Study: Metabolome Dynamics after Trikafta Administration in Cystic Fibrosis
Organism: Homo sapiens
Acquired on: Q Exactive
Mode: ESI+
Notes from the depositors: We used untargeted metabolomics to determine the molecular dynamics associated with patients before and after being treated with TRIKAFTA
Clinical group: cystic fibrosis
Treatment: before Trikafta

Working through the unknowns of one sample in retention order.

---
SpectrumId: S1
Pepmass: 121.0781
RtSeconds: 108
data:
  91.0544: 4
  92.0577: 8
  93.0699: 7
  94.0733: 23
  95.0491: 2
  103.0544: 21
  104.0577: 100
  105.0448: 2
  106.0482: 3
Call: Not annotated.

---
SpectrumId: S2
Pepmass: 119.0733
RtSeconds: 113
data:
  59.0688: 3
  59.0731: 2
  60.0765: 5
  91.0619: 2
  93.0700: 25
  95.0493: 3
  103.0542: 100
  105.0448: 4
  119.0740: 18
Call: Low-mass fragments fit 103.0542 C8H7+.

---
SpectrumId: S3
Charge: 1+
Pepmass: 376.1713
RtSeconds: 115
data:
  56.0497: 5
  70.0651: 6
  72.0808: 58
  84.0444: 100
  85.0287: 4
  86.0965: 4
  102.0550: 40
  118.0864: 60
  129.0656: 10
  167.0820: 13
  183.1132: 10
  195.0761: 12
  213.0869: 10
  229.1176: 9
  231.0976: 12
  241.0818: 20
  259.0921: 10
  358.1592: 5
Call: [M+H]+ of C15H25N3O8; a weak lead is Glu-Glu-Val, CC(C)C(NC(=O)C(CCC(=O)O)NC(=O)C(N)CCC(=O)O)C(=O)O or something close to it.
Assigned peaks: 56.0497 C3H6N+; 70.0651 C4H8N+; 72.0808 C4H10N+; 84.0444 C4H6NO+; 86.0965 C5H12N+; 102.0550 C4H8NO2+; 118.0864 C5H12NO2+; 129.0656 C5H9N2O2+; 167.0820 C8H11N2O2+; 183.1132 C9H15N2O2+; 195.0761 C9H11N2O3+; 213.0869 C9H13N2O4+; 229.1176 C10H17N2O4+; 231.0976 C9H15N2O5+; 241.0818 C10H13N2O5+; 259.0921 C10H15N2O6+
Ranked candidates for C15H25N3O8 [M+H]+: Glu-Glu-Val, CC(C)C(NC(=O)C(CCC(=O)O)NC(=O)C(N)CCC(=O)O)C(=O)O 0.59; other 0.41

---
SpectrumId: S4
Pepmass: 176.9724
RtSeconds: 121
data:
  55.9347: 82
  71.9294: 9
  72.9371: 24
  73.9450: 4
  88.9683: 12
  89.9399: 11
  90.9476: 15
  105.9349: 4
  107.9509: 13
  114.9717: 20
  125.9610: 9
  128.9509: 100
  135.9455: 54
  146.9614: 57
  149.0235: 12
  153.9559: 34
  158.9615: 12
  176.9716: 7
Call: Reads as inorganic or metal-containing ion.

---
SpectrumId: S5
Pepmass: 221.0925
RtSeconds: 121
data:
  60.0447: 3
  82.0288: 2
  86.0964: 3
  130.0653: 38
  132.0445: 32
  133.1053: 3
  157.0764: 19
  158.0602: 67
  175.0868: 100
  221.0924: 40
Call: Tentatively Oxindolylalanine, NC(CC1C(=O)Nc2ccccc21)C(=O)O (C11H12N2O3, [M+H]+). Likely class: Indoles and derivatives.
Assigned peaks: 130.0653 C9H8N+ (loss of C2H5NO3); 132.0445 C8H6NO+ (loss of C3H7NO2); 157.0764 C10H9N2+ (loss of CH2O2 + H2O); 158.0602 C10H8NO+ (loss of CH5NO2); 175.0868 C10H11N2O+ (loss of CH2O2); 221.0924 C11H13N2O3+ precursor
Ranked candidates for C11H12N2O3 [M+H]+: Oxindolylalanine, NC(CC1C(=O)Nc2ccccc21)C(=O)O 0.64; O=C(O)C1CC2c3ccccc3NOC2N1 0.04; 2-(3-amino-2-oxo-3,4-dihydro-1H-quinolin-4-yl)acetic acid, NC1C(=O)Nc2ccccc2C1CC(=O)O 0.04; O=C(O)C1CC2(O)c3ccccc3NC2N1 0.03; other 0.25

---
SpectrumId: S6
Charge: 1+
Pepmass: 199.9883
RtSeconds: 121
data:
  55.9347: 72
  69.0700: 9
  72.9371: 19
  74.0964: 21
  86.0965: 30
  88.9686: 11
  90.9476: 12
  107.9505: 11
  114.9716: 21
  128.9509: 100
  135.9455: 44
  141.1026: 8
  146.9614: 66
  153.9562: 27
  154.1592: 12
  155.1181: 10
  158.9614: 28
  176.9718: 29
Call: Reads as inorganic or metal-containing ion.

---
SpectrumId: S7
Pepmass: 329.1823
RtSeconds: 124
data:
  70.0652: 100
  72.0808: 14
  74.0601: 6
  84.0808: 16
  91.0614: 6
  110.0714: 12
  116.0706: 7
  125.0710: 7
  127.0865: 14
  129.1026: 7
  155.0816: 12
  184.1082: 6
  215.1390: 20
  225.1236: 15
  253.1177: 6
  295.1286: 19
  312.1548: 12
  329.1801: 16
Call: [M+H]+ of C14H24N4O5; a weak lead is Asn-Pro-Val, CC(C)C(NC(=O)C1CCCN1C(=O)C(N)CC(N)=O)C(=O)O or something close to it.
Assigned peaks: 70.0652 C4H8N+; 72.0808 C4H10N+; 74.0601 C3H8NO+; 84.0808 C5H10N+; 110.0714 C5H8N3+; 116.0706 C5H10NO2+; 125.0710 C6H9N2O+; 127.0865 C6H11N2O+; 129.1026 C6H13N2O+; 155.0816 C7H11N2O2+; 184.1082 C8H14N3O2+; 215.1390 C10H19N2O3+; 225.1236 C11H17N2O3+; 253.1177 C12H17N2O4+ (loss of C2H8N2O); 312.1548 C14H22N3O5+ (loss of NH3); 329.1801 C14H25N4O5+ precursor
Ranked candidates for C14H24N4O5 [M+H]+: Asn-Pro-Val, CC(C)C(NC(=O)C1CCCN1C(=O)C(N)CC(N)=O)C(=O)O 0.68; other 0.32

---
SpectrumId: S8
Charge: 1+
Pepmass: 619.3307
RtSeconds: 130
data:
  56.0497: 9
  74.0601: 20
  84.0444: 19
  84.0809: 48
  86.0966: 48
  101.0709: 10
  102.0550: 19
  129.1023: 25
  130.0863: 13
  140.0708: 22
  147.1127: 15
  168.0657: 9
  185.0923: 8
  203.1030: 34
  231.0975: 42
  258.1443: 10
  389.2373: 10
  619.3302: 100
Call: Ion C26H47N6O11+, likely [M+H]+ of C26H46N6O11; structure open.
Assigned peaks: 56.0497 C3H6N+; 74.0601 C3H8NO+; 84.0444 C4H6NO+; 84.0809 C5H10N+; 86.0966 C5H12N+; 101.0709 C4H9N2O+; 102.0550 C4H8NO2+; 129.1023 C6H13N2O+; 130.0863 C6H12NO2+; 140.0708 C7H10NO2+; 147.1127 C6H15N2O2+; 168.0657 C8H10NO3+; 185.0923 C8H13N2O3+; 203.1030 C8H15N2O4+; 231.0975 C9H15N2O5+; 258.1443 C11H20N3O4+; 389.2373 C12H33N6O8+; 619.3302 C26H47N6O11+ precursor
Ranked candidates for C26H46N6O11 [M+H]+: CC(C)CC(NC(=O)C(CCC(=O)O)NC(=O)C(N)C(C)O)C(=O)NC(CCC(=O)O)C(=O)NC(CCCCN)C(=O)O (in silico) 0.14; other 0.86

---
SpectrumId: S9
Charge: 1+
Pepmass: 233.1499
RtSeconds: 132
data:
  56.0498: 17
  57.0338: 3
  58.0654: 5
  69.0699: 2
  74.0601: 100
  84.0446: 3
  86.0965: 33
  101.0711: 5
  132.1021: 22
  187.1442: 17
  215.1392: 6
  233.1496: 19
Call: Ion C10H21N2O4+, likely [M+H]+ of C10H20N2O4; structure open. Likely class: Carboxylic acids and derivatives.
Assigned peaks: 56.0498 C3H6N+; 58.0654 C3H8N+; 74.0601 C3H8NO+; 86.0965 C5H12N+; 101.0711 C4H9N2O+; 132.1021 C6H14NO2+; 187.1442 C9H19N2O2+ (loss of CH2O2); 215.1392 C10H19N2O3+ (loss of H2O); 233.1496 C10H21N2O4+ precursor
Ranked candidates for C10H20N2O4 [M+H]+: Threonylleucine, CC(C)CC(NC(=O)C(N)C(C)O)C(=O)O 0.30; Thr-Ile, CCC(C)C(NC(=O)C(N)C(C)O)C(=O)O 0.10; other 0.60

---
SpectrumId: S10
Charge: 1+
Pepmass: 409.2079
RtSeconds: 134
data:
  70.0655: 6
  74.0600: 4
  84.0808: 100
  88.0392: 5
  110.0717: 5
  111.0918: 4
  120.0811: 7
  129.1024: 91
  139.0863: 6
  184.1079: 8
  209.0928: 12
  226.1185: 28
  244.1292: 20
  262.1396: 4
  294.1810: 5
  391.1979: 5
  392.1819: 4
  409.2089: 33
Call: [M+H]+ of C19H28N4O6; a weak lead is Asp-Lys-Phe, NCCCCC(NC(=O)C(N)CC(=O)O)C(=O)NC(Cc1ccccc1)C(=O)O or something close to it. Likely class: Polypeptides.
Assigned peaks: 70.0655 C4H8N+; 74.0600 C3H8NO+; 84.0808 C5H10N+; 88.0392 C3H6NO2+; 110.0717 C5H8N3+; 120.0811 C8H10N+; 129.1024 C6H13N2O+; 139.0863 C7H11N2O+; 184.1079 C8H14N3O2+; 209.0928 C10H13N2O3+; 226.1185 C10H16N3O3+; 244.1292 C10H18N3O4+; 262.1396 C10H20N3O5+; 294.1810 C15H24N3O3+; 391.1979 C19H27N4O5+ (loss of H2O); 409.2089 C19H29N4O6+ precursor
Ranked candidates for C19H28N4O6 [M+H]+: Asp-Lys-Phe, NCCCCC(NC(=O)C(N)CC(=O)O)C(=O)NC(Cc1ccccc1)C(=O)O 0.70; other 0.30

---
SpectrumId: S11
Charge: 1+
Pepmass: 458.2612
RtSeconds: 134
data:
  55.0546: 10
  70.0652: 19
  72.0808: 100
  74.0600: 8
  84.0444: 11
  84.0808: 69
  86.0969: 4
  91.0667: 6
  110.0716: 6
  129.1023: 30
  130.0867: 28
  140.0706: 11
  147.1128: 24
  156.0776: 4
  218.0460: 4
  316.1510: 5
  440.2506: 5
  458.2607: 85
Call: Ion C20H36N5O7+, likely [M+H-H2O]+ of C20H37N5O8; structure open. A better scan would help confirm this.
Assigned peaks: 55.0546 C4H7+; 70.0652 C4H8N+; 72.0808 C4H10N+; 74.0600 C3H8NO+; 84.0444 C4H6NO+; 84.0808 C5H10N+; 110.0716 C5H8N3+; 129.1023 C6H13N2O+; 130.0867 C6H12NO2+; 140.0706 C7H10NO2+; 147.1128 C6H15N2O2+; 156.0776 C6H10N3O2+; 316.1510 C13H22N3O6+; 440.2506 C20H34N5O6+ (loss of H2O); 458.2607 C20H36N5O7+ precursor
Ranked candidates for C20H37N5O8 [M+H-H2O]+: CC(C)C(NC(=O)C(NC(=O)C(CCCCN)NC(=O)C(N)CCC(=O)O)C(C)O)C(=O)O (in silico) 0.14; other 0.86

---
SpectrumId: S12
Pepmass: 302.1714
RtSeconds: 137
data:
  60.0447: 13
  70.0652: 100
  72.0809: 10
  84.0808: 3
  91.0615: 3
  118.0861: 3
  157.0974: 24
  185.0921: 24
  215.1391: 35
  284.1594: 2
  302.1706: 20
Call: [M+H]+ of C13H23N3O5; probably Ser-Pro-Val, CC(C)C(NC(=O)C1CCCN1C(=O)C(N)CO)C(=O)O or a near isomer.
Assigned peaks: 60.0447 C2H6NO+; 70.0652 C4H8N+; 72.0809 C4H10N+; 157.0974 C7H13N2O2+; 185.0921 C8H13N2O3+; 215.1391 C10H19N2O3+ (loss of C3H5NO2); 302.1706 C13H24N3O5+ precursor
Ranked candidates for C13H23N3O5 [M+H]+: Ser-Pro-Val, CC(C)C(NC(=O)C1CCCN1C(=O)C(N)CO)C(=O)O 0.73; other 0.27

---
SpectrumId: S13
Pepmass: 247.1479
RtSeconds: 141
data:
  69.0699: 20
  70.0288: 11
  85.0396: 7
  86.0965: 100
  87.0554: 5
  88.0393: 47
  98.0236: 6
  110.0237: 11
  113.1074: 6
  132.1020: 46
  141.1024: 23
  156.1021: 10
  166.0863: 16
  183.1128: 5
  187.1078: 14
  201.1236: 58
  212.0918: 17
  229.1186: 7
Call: Ion C10H20N3O4+, likely [M+H]+ of C10H19N3O4; structure open. Likely class: Carboxylic acids and derivatives. The selected precursor is its M+1 isotope peak.

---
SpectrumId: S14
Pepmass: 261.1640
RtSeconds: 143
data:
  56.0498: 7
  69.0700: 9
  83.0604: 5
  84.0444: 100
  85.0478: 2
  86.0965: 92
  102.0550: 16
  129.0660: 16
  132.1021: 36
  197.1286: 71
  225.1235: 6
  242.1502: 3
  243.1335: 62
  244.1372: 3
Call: Ion C11H22N3O4+, likely [M+H]+ of C11H21N3O4; structure open. Likely class: Carboxylic acids and derivatives. The selected precursor is its M+1 isotope peak.

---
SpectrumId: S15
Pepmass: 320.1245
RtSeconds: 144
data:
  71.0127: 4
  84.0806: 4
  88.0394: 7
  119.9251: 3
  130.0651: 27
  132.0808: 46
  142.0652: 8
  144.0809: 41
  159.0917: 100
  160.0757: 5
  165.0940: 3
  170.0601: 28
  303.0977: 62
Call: [M+H]+ of C15H17N3O5; probably Tryptophyl-Aspartate, NC(Cc1c[nH]c2ccccc12)C(=O)NC(CC(=O)O)C(=O)O or a near isomer. Likely class: Carboxylic acids and derivatives.
Assigned peaks: 71.0127 C3H3O2+; 84.0806 C5H10N+; 88.0394 C3H6NO2+; 130.0651 C9H8N+; 132.0808 C9H10N+; 142.0652 C10H8N+; 144.0809 C10H10N+; 159.0917 C10H11N2+; 160.0757 C10H10NO+; 170.0601 C11H8NO+; 303.0977 C15H15N2O5+ (loss of NH3)
Ranked candidates for C15H17N3O5 [M+H]+: Tryptophyl-Aspartate, NC(Cc1c[nH]c2ccccc12)C(=O)NC(CC(=O)O)C(=O)O 0.71; other 0.29

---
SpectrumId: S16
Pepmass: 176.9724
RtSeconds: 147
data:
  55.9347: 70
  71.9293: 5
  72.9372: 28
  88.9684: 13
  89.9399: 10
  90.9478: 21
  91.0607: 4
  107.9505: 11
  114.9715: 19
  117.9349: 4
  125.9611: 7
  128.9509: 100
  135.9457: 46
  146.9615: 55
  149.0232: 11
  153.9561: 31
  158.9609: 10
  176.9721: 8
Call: Reads as inorganic or metal-containing ion.

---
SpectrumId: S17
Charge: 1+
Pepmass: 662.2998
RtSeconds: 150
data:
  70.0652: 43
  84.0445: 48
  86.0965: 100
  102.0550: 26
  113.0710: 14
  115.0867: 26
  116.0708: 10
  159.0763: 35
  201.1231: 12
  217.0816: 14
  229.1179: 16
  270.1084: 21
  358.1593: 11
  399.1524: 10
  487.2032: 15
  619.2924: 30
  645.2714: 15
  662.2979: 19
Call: Tentative formulas, best first: C26H44N7O13+, score 0.22. Neutral losses: NH3 to 645.2714, HNCO to 619.2924. Low-mass fragments fit 159.0763 C6H11N2O3+, 116.0708 C5H10NO2+, 115.0867 C5H11N2O+, 113.0710 C5H9N2O+, 102.0550 C4H8NO2+, 86.0965 C5H12N+, 84.0445 C4H6NO+, 70.0652 C4H8N+. Possible markers: 86.0965 (leucine or isoleucine immonium), 84.0445 (glutamate or glutamine fragment), 70.0652 (proline immonium).

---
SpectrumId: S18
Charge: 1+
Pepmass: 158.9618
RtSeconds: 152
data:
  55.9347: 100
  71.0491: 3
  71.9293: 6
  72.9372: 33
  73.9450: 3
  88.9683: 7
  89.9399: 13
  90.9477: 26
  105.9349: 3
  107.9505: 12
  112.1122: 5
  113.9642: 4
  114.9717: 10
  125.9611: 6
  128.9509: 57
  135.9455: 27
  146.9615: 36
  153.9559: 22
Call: Reads as inorganic or metal-containing ion.

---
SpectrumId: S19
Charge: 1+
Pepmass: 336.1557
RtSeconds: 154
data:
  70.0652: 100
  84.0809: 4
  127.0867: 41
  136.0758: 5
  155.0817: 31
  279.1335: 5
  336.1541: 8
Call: [M+H]+ of C16H21N3O5; probably Gly-Pro-Tyr, NCC(=O)N1CCCC1C(=O)NC(Cc1ccc(O)cc1)C(=O)O or a near isomer.
Assigned peaks: 70.0652 C4H8N+; 127.0867 C6H11N2O+; 136.0758 C8H10NO+; 155.0817 C7H11N2O2+; 279.1335 C14H19N2O4+ (loss of C2H3NO); 336.1541 C16H22N3O5+ precursor
Ranked candidates for C16H21N3O5 [M+H]+: Gly-Pro-Tyr, NCC(=O)N1CCCC1C(=O)NC(Cc1ccc(O)cc1)C(=O)O 0.74; other 0.26

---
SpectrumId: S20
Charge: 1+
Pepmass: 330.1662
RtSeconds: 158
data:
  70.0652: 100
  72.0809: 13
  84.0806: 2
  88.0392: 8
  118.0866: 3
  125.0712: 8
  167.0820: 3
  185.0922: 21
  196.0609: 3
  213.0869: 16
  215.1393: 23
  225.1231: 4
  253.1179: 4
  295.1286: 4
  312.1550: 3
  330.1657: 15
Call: [M+H]+ of C14H23N3O6; a weak lead is Asp-Pro-Val, CC(C)C(NC(=O)C1CCCN1C(=O)C(N)CC(=O)O)C(=O)O or something close to it. Likely class: Carboxylic acids and derivatives.
Assigned peaks: 70.0652 C4H8N+; 72.0809 C4H10N+; 88.0392 C3H6NO2+; 125.0712 C6H9N2O+; 185.0922 C8H13N2O3+; 213.0869 C9H13N2O4+; 215.1393 C10H19N2O3+; 225.1231 C11H17N2O3+; 253.1179 C12H17N2O4+ (loss of C2H7NO2); 330.1657 C14H24N3O6+ precursor
Ranked candidates for C14H23N3O6 [M+H]+: Asp-Pro-Val, CC(C)C(NC(=O)C1CCCN1C(=O)C(N)CC(=O)O)C(=O)O 0.68; other 0.32

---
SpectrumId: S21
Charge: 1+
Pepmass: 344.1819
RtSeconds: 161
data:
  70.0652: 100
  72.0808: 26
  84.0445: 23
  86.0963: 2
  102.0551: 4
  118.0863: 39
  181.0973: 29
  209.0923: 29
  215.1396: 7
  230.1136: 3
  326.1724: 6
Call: [M+H]+ of C15H25N3O6; a weak lead is Glu-Val-Pro, CC(C)C(NC(=O)C(N)CCC(=O)O)C(=O)N1CCCC1C(=O)O or something close to it.
Assigned peaks: 70.0652 C4H8N+; 72.0808 C4H10N+; 84.0445 C4H6NO+; 118.0863 C5H12NO2+; 181.0973 C9H13N2O2+; 209.0923 C10H13N2O3+; 215.1396 C10H19N2O3+; 326.1724 C15H24N3O5+ (loss of H2O)
Ranked candidates for C15H25N3O6 [M+H]+: Glu-Pro-Val, CC(C)C(NC(=O)C1CCCN1C(=O)C(N)CCC(=O)O)C(=O)O 0.25; Glu-Val-Pro, CC(C)C(NC(=O)C(N)CCC(=O)O)C(=O)N1CCCC1C(=O)O 0.12; other 0.63

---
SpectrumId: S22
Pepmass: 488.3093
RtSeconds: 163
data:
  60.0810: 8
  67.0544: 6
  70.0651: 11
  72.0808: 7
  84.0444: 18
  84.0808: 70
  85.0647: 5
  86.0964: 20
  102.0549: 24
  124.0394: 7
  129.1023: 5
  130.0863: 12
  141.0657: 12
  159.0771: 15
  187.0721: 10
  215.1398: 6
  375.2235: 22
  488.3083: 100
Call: Low-mass fragments fit 141.0657 C6H9N2O2+, 130.0863 C6H12NO2+, 129.1023 C6H13N2O+, 124.0394 C6H6NO2+, 102.0549 C4H8NO2+, 86.0964 C5H12N+, 85.0647 C5H9O+, 84.0808 C5H10N+, 84.0444 C4H6NO+, 72.0808 C4H10N+, 70.0651 C4H8N+, 67.0544 C5H7+, 60.0810 C3H10N+. Possible markers: 86.0964 (leucine or isoleucine immonium), 84.0808 (lysine or pipecolate immonium), 84.0444 (glutamate or glutamine fragment).

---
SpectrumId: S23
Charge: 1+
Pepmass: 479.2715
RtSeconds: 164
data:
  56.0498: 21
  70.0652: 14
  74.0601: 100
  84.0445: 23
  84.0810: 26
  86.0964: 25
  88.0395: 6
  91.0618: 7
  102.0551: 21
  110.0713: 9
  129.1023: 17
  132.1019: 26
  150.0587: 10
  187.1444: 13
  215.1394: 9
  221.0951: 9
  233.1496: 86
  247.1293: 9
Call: Tentative formulas, best first: C20H39N4O9+, score 0.28. Low-mass fragments fit 132.1019 C6H14NO2+, 129.1023 C6H13N2O+, 110.0713 C5H8N3+, 102.0551 C4H8NO2+, 88.0395 C3H6NO2+, 86.0964 C5H12N+, 84.0810 C5H10N+, 84.0445 C4H6NO+, 74.0601 C3H8NO+, 70.0652 C4H8N+, 56.0498 C3H6N+. Possible markers: 86.0964 (leucine or isoleucine immonium), 84.0810 (lysine or pipecolate immonium), 84.0445 (glutamate or glutamine fragment).

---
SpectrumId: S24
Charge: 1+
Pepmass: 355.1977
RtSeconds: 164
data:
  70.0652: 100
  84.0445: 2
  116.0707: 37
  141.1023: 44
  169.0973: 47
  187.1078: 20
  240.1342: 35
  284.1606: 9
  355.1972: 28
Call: [M+H]+ of C16H26N4O5; probably CC(N)C(=O)N1CCCC1C(=O)NC(C)C(=O)N1CCCC1C(=O)O or a near isomer. Likely class: Polypeptides.
Assigned peaks: 70.0652 C4H8N+; 116.0707 C5H10NO2+; 141.1023 C7H13N2O+; 169.0973 C8H13N2O2+; 187.1078 C8H15N2O3+; 240.1342 C11H18N3O3+; 284.1606 C13H22N3O4+ (loss of C3H5NO); 355.1972 C16H27N4O5+ precursor
Ranked candidates for C16H26N4O5 [M+H]+: CC(N)C(=O)N1CCCC1C(=O)NC(C)C(=O)N1CCCC1C(=O)O 0.78; other 0.22

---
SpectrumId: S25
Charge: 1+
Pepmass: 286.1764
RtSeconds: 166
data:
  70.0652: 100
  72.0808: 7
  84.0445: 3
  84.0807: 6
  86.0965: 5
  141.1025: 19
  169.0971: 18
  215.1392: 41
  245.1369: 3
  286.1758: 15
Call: [M+H]+ of C13H23N3O4; a weak lead is Ala-Pro-Val, CC(N)C(=O)N1CCCC1C(=O)NC(C(=O)O)C(C)C or something close to it.
Assigned peaks: 70.0652 C4H8N+; 72.0808 C4H10N+; 84.0807 C5H10N+; 86.0965 C5H12N+; 141.1025 C7H13N2O+; 169.0971 C8H13N2O2+; 215.1392 C10H19N2O3+ (loss of C3H5NO); 286.1758 C13H24N3O4+ precursor
Ranked candidates for C13H23N3O4 [M+H]+: Ala-Pro-Val, CC(N)C(=O)N1CCCC1C(=O)NC(C(=O)O)C(C)C 0.66; other 0.34
